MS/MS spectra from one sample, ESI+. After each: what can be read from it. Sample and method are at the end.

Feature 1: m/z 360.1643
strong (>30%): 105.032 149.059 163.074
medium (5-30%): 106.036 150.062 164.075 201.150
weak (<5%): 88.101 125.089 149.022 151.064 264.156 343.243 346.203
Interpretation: Ion formula probably C16H26NO8+. RT 324 s.
Peaks:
  163.074 = C10H11O2+
  149.059 = C9H9O2+
  105.032 = C7H5O+

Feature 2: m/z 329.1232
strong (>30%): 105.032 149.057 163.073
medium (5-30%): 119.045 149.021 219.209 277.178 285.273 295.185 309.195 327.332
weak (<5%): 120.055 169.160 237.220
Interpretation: Likely formula C16H16N4O4 ([M+H]+, ion C16H17N4O4+). RT 342 s.
Peaks:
  163.073 = C10H11O2+
  120.055 = C6H6N3+
  119.045 = C3H7N2O3+

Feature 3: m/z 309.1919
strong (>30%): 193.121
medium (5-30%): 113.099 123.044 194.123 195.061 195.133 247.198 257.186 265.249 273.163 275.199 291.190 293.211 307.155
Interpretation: Ion formula probably C14H29O7+. This spectrum alone may not be enough to confirm it. RT 345 s.
Peaks:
  193.121 = C12H17O2+
  123.044 = C7H7O2+

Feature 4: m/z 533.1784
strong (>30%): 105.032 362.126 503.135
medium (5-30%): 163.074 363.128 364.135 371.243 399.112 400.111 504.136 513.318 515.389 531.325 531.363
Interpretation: Ion formula probably C30H29O9+. This ion alone may not settle the call. RT 356 s.
Peaks:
  503.135 = C28H23O9+ (C2H6 lost)
  163.074 = C10H11O2+
  105.032 = C7H5O+

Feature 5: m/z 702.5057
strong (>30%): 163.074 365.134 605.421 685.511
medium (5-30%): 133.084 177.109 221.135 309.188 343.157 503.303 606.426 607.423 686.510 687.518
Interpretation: Ion formula probably C38H73NO8P+. This spectrum alone may not be enough to confirm it. RT 398 s.
Peaks:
  607.423 = C32H64O8P+ (C6H9N lost)
  605.421 = C32H62O8P+ (C6H11N lost)
  221.135 = C10H21O5+
  163.074 = C10H11O2+

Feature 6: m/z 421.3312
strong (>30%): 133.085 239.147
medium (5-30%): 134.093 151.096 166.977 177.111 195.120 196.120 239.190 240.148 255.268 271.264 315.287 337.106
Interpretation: Ion formula probably C26H45O4+. A better scan would help confirm this. Some main peaks are unassigned, so the spectrum may be mixed. RT 415 s.

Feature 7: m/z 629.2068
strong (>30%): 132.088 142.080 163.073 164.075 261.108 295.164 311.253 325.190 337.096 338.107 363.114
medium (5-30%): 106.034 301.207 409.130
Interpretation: Ion formula probably C26H38NaO16+. This ion alone may not settle the call. RT 416 s.
Peaks:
  363.114 = C11H23O13+

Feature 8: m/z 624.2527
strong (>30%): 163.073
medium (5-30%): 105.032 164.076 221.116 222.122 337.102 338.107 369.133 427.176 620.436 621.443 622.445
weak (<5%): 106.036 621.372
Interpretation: Ion formula probably C26H42NO16+. A better scan would help confirm this. RT 418 s.
Peaks:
  369.133 = C14H25O11+
  338.107 = C12H20NO10+
  337.102 = C20H17O5+
  221.116 = C13H17O3+
  163.073 = C10H11O2+
  105.032 = C7H5O+

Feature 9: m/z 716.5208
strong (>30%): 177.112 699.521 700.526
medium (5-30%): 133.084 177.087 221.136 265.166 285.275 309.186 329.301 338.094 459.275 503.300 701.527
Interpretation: Ion formula probably C35H74NO13+. RT 436 s.

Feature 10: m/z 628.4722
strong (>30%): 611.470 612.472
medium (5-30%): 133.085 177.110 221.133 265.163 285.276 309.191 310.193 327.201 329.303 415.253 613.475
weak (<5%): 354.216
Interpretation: Ion formula probably C34H66N3O5S+. RT 437 s.
Peaks:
  415.253 = C22H39O5S+
  329.303 = C20H41O3+
  285.276 = C18H37O2+
  265.163 = C16H25OS+
Candidates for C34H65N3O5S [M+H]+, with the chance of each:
  Squalamine, CC(C)C(CCC(C)C1CCC2C3C(O)CC4CC(NCCCNCCCCN)CCC4(C)C3CCC12C)OS(=O)(=O)O 36%
  other 64%

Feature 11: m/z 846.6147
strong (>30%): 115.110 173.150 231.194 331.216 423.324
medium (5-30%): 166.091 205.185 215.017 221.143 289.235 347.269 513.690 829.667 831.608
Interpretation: Ion formula probably C46H89NO10P+. A better scan would help confirm this. RT 460 s.
Peaks:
  289.235 = C16H33O4+
  231.194 = C13H27O3+
  215.017 = C8H7O7+
  115.110 = C7H15O+

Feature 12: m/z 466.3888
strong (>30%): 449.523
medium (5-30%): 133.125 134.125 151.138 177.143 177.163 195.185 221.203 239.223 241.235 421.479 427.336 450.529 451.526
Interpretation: Ion formula probably C28H52NO4+. This ion alone may not settle the call. Some main peaks are unassigned, so the spectrum may be mixed. RT 463 s.

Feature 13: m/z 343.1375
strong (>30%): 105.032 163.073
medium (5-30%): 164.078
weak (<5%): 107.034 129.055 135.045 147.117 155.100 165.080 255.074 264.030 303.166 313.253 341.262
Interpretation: Ion formula probably C16H23O8+. RT 494 s.
Peaks:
  163.073 = C10H11O2+
  105.032 = C7H5O+
Candidates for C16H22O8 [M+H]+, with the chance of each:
  O=C(OCCCOC1OC(CO)C(O)C(O)C1O)c1ccccc1 (in silico) 10%
  other 90%

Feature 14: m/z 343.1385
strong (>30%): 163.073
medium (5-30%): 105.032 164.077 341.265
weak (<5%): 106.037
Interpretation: Ion formula probably C16H23O8+. A better scan would help confirm this. RT 526 s.
Peaks:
  163.073 = C10H11O2+
  105.032 = C7H5O+

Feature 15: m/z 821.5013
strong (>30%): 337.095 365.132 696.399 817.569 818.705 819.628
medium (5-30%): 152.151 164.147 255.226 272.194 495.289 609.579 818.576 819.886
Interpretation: Ion formula probably C43H74NaO13+. This ion alone may not settle the call. RT 547 s.

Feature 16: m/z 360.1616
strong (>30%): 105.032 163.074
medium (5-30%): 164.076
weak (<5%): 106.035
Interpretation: Likely formula C16H22O8 ([M+NH4]+, ion C16H26NO8+). A better scan would help confirm this. RT 570 s.
Peaks:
  163.074 = C10H11O2+
  105.032 = C7H5O+

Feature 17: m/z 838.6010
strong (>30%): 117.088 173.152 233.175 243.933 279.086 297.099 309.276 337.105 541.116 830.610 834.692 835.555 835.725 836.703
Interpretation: Ion formula probably C45H85NNaO11+. This ion alone may not settle the call. RT 583 s.

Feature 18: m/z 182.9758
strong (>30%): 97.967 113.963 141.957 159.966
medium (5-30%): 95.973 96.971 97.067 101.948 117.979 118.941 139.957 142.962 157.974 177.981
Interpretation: Reads as inorganic or metal-containing ion. A better scan would help confirm this. RT 597 s.

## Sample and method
Organism or sample type: Homo sapiens
MS platform: maXis
Study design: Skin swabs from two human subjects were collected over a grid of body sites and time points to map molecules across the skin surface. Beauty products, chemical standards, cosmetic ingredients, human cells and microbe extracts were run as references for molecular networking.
Material: skin swab
Study: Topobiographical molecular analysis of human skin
